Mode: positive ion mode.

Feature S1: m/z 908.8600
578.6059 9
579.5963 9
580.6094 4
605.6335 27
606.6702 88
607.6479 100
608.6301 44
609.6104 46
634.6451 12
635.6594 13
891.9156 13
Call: Best ion formula, uncertain: C57H112NO6+. What was isolated is the M+2 isotope of that ion. Elutes at 29.7 min.

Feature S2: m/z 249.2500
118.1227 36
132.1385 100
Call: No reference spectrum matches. No formula scored well. Elutes at 29.9 min.

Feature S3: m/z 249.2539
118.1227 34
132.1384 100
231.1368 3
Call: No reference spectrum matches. No formula scored well. Small ions: 132.1384 C7H18NO+, 118.1227 C6H16NO+. Elutes at 30.1 min.

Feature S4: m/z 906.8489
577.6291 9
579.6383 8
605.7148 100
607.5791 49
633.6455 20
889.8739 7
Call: Best ion formula, uncertain: C57H112NO6+. A better scan would help confirm this. Elutes at 29.6 min.

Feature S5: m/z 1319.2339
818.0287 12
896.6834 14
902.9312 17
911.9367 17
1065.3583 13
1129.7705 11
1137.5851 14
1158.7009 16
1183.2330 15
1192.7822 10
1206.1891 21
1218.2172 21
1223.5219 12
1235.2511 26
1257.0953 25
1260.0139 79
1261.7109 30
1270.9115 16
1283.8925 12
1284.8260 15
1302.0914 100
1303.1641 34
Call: Ion formula C90H160NO4+; adduct and structure open. This ion alone may not settle the call. Elutes at 29.6 min.

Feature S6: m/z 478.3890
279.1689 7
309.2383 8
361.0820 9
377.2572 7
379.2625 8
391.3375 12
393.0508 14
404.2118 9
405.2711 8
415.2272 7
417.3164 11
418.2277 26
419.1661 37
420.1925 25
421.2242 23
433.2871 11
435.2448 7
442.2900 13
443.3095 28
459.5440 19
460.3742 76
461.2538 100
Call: Best ion formula, uncertain: C29H52NO4+. Elutes at 30.0 min.

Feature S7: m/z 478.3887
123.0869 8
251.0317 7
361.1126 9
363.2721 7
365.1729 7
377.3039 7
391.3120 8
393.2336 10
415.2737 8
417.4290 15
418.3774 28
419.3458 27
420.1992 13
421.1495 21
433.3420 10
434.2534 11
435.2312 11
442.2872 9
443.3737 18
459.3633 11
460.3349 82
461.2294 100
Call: Best ion formula, uncertain: C29H52NO4+. A better scan would help confirm this. Elutes at 30.8 min.

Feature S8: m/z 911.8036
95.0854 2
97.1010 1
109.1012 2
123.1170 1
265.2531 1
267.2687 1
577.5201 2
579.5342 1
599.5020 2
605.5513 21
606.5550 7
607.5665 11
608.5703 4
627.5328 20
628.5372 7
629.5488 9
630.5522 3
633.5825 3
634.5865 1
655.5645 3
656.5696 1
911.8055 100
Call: Ion C57H108NaO6+, likely [M+Na]+ of C57H108O6; structure open. Likely class: Glycerolipids. Elutes at 29.7 min.
Fragment ions: 911.8055 C57H108NaO6+ precursor; 655.5645 C41H76NaO4+; 627.5328 C39H72NaO4+; 605.5513 C39H73O4+; 599.5020 C37H68NaO4+; 577.5201 C37H69O4+; 267.2687 C18H35O+; 265.2531 C18H33O+; 123.1170 C9H15+; 109.1012 C8H13+; 97.1010 C7H13+; 95.0854 C7H11+

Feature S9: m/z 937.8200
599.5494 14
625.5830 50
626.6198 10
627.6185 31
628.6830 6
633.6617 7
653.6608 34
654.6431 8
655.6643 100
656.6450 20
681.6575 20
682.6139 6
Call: Ion formula C59H110NaO6+; adduct and structure open. A better scan would help confirm this. Elutes at 29.7 min.

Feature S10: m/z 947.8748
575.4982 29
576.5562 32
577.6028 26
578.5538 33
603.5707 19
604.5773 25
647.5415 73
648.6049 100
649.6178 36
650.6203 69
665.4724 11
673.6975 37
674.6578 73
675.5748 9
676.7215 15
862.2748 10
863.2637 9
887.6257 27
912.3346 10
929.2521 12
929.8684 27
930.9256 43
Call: Best ion formula, uncertain: C59H115N2O6+. This ion alone may not settle the call. Elutes at 29.7 min.
Fragment ions: 929.8684 C59H113N2O5+; 673.6975 C45H89N2O+; 603.5707 C40H75O3+; 577.6028 C38H77N2O+; 575.4982 C32H67N2O6+

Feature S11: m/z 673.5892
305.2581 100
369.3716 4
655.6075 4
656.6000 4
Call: Ion formula C45H78NaO2+; adduct and structure open. A better scan would help confirm this. Elutes at 29.7 min.

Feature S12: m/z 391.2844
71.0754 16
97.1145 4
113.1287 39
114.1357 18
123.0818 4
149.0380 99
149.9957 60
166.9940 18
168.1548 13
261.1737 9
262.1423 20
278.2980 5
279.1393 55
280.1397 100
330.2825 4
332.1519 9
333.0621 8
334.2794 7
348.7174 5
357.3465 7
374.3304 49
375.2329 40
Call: Best ion formula, uncertain: C24H39O4+. A better scan would help confirm this. Much of the strong signal is not assigned to this ion. Elutes at 30.3 min.

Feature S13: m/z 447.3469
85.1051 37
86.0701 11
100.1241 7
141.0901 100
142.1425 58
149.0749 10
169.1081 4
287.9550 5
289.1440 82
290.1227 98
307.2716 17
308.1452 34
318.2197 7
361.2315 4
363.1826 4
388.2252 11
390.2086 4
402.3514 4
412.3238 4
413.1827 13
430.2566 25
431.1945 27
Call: Best ion formula, uncertain: C28H47O4+. Much of the strong signal is not assigned to this ion. Elutes at 30.9 min.

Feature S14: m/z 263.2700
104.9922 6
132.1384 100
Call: Best ion formula, uncertain: C14H35N2O2+. Elutes at 30.3 min.
Fragment ions: 132.1384 C7H18NO+

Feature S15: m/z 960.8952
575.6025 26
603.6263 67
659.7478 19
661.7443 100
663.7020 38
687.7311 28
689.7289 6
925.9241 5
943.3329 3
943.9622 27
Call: Best ion formula, uncertain: C61H118NO6+. Elutes at 30.6 min.
Fragment ions: 663.7020 C45H91O2+

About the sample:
Acquired on: LTQ Velos ETD
Preparation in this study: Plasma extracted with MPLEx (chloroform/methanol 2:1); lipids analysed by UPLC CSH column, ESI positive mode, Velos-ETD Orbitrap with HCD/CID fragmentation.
Method: LC-MS/MS lipidomics, positive mode
Run type: pooled QC
Title: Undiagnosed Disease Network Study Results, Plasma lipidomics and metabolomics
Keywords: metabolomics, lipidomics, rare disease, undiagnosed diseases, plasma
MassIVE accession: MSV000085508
